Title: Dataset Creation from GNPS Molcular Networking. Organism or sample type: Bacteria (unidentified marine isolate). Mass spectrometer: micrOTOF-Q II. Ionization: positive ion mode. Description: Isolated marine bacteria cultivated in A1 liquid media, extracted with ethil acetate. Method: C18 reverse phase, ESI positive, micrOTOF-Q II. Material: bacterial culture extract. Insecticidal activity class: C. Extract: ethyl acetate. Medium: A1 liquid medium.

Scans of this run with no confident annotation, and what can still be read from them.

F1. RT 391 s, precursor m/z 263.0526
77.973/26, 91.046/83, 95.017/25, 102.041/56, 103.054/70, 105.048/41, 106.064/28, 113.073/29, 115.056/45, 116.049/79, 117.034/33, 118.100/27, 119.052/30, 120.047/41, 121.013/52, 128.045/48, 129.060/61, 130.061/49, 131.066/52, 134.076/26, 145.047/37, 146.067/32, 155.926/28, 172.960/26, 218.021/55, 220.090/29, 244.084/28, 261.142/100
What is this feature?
Small ions: 116.049 C8H6N+, 103.054 C8H7+.

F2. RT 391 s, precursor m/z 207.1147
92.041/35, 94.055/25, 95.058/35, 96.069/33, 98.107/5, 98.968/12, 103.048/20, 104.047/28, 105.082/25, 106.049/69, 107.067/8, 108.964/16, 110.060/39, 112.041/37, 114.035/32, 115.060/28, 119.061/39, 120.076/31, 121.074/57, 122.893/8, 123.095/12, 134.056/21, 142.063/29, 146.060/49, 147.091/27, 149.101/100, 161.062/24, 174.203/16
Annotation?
Neutral losses: C2H4O2 to 147.091.

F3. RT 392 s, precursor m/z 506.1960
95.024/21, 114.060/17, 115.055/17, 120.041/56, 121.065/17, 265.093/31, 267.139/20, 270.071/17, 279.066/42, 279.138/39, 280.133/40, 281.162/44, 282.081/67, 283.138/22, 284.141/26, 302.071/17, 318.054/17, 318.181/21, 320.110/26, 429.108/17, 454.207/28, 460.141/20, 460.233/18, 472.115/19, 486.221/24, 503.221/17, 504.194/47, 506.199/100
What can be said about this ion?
Small ions: 121.065 C8H9O+, 115.055 C9H7+.

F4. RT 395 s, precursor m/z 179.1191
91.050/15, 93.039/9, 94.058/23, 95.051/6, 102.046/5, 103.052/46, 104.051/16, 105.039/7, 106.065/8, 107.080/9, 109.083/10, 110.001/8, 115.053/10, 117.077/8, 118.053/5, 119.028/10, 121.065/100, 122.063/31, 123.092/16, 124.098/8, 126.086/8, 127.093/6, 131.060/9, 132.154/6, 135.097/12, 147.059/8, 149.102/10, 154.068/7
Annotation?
Ion formula probably C10H15N2O+.

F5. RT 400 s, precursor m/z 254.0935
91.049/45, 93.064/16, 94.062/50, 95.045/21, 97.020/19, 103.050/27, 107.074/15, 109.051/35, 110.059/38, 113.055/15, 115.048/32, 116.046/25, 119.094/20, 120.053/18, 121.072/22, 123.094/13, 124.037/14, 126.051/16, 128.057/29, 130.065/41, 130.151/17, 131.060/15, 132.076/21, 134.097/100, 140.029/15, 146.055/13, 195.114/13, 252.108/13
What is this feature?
Formula candidates: C14H12N3O2+ (score 0.78, explains 64%). Top candidate: [M+H]+ of C14H11N3O2. Assuming C14H12N3O2+: fragment formulas: 131.060 C8H7N2+, 130.065 C9H8N+, 116.046 C3H6N3O2+, 115.048 C4H7N2O2+, 110.059 C6H8NO+.

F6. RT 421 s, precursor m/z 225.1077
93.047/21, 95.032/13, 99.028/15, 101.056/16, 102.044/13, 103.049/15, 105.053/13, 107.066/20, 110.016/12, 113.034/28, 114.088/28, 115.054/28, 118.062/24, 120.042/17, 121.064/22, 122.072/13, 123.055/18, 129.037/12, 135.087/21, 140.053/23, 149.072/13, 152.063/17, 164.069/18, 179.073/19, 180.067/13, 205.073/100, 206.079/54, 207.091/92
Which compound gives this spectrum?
Small ions: 105.053 C4H9O3+.

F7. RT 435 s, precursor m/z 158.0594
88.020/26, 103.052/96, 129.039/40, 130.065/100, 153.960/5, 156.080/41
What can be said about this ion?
Ion formula probably C10H8NO+. This scan alone may not settle the call. Much of the strong signal is not assigned to this ion.

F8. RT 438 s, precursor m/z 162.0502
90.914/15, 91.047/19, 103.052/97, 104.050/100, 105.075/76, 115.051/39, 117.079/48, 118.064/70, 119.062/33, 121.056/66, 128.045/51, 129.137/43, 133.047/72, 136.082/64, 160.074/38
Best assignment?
No confident match or formula.
